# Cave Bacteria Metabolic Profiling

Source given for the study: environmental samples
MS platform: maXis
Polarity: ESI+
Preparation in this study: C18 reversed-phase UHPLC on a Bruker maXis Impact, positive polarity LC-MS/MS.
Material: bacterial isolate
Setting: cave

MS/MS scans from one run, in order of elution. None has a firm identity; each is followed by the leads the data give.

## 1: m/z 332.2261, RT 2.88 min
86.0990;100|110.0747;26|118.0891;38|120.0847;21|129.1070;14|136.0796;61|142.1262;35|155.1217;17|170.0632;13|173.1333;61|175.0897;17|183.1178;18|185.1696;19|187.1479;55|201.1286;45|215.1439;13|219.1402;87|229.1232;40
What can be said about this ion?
No annotation.

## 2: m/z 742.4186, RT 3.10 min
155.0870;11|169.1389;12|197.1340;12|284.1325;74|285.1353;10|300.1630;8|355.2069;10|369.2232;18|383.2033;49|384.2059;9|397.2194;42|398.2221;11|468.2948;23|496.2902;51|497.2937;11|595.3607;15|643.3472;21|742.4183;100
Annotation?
Formula candidates: C41H60NO11+ 0.10.

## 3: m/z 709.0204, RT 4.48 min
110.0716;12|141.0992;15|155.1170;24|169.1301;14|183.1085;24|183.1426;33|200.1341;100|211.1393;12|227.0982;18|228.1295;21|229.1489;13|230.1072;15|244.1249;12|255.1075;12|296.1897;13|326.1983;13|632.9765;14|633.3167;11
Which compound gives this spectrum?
No confident match or formula.

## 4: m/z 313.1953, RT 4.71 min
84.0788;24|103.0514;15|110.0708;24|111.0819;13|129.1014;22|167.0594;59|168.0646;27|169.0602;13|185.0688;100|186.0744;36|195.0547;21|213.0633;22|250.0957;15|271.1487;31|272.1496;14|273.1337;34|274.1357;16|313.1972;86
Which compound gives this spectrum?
Neutral losses: C3H6 to 271.1487.

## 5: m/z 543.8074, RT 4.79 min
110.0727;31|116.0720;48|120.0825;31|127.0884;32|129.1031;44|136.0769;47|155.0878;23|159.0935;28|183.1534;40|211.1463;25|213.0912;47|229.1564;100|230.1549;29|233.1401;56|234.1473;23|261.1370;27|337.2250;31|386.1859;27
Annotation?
Low-mass fragments fit 127.0884 C6H11N2O+, 116.0720 C5H10NO2+.

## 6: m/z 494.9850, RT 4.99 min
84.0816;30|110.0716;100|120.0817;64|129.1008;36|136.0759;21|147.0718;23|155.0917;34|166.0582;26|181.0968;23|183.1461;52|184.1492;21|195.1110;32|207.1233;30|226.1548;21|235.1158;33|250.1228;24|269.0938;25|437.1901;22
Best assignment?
Low-mass fragments fit 84.0816 C5H10N+.

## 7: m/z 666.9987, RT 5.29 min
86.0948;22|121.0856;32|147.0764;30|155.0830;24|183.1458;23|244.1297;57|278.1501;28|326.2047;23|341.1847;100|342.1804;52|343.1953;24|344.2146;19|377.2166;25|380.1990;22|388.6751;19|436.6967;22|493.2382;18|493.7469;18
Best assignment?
Low-mass fragments fit 121.0856 C5H13O3+, 86.0948 C5H12N+.

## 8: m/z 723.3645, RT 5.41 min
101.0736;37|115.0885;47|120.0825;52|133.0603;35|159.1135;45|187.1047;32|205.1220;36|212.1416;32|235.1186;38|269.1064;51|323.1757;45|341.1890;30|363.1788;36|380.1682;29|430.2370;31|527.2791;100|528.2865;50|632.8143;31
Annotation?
Formula candidates: C44H47N6O4+ 0.38; C39H47N8O6+ 0.32. Low-mass fragments fit 115.0885 C5H11N2O+.

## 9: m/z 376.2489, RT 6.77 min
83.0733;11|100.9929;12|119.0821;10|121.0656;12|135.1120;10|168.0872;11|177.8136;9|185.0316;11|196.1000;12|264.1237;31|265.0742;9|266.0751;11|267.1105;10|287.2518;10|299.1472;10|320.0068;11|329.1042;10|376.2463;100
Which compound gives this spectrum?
The ion is C20H35NNaO4+. Another ion of the same compound would help confirm this.

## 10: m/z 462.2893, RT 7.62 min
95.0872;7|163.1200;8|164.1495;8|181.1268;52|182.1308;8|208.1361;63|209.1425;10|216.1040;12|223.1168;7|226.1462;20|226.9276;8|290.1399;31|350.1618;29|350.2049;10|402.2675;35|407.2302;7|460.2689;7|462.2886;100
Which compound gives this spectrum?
Neutral losses: C2H4O2 to 402.2675. Low-mass fragments fit 95.0872 C7H11+.

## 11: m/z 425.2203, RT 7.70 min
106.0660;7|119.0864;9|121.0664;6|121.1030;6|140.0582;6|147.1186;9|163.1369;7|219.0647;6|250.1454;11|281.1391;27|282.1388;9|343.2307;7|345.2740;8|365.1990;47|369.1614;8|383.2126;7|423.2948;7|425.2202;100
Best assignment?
Neutral losses: C2H2O to 383.2126, C4H8 to 369.1614, C2H4O2 to 365.1990. Low-mass fragments fit 121.1030 C9H13+.

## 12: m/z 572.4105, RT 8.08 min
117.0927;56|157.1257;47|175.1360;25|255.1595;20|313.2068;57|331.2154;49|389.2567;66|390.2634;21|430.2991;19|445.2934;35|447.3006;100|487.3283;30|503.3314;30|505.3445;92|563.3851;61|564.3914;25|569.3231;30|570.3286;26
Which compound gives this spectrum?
Ion formula probably C31H58NO8+. The call may need more than this one scan. Confidence 0.66.
Peak formulas, by exact mass: 117.0927 C6H13O2+; 255.1595 C14H23O4+; 331.2154 C17H31O6+; 389.2567 C20H37O7+ loss of C11H21NO; 447.3006 C23H43O8+ loss of C8H15N; 487.3283 C26H47O8+ loss of C5H11N

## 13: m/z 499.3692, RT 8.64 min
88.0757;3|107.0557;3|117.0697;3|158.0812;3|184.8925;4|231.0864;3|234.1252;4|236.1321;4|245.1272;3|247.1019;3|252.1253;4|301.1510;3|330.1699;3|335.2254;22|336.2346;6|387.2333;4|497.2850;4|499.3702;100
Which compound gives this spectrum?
Low-mass fragments fit 88.0757 C4H10NO+.

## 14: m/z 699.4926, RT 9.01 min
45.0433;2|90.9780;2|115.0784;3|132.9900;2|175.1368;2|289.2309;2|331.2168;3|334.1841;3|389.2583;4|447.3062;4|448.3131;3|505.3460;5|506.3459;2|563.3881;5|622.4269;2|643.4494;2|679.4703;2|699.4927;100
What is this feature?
Ion formula probably C39H72O8P+. Another ion of the same compound would help confirm this.

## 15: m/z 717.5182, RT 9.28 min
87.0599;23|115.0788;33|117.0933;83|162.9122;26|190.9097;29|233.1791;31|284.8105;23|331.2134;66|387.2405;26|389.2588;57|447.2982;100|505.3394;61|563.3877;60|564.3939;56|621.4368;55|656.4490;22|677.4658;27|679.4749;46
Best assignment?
Not annotated.
